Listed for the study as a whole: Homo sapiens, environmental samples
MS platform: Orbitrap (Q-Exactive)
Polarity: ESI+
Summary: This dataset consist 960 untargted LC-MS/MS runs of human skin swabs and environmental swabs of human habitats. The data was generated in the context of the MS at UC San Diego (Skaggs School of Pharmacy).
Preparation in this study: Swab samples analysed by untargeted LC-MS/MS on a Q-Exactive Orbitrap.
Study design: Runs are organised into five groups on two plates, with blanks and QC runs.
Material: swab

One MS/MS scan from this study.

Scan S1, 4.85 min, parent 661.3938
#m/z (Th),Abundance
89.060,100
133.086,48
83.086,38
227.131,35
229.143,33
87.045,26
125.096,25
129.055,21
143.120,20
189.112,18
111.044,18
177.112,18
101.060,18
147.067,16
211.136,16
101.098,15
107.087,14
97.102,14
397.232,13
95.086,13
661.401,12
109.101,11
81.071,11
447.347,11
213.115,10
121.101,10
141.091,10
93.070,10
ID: Small ions: 141.091 C8H13O2+, 129.055 C6H9O3+, 125.096 C8H13O+, 121.101 C9H13+, 111.044 C6H7O2+, 109.101 C8H13+, 101.060 C5H9O2+, 97.102 C7H13+, 95.086 C7H11+, 93.070 C7H9+, 89.060 C4H9O2+, 87.045 C4H7O2+, 83.086 C6H11+, 81.071 C6H9+. Possible markers: 89.060 (polyethylene glycol unit).
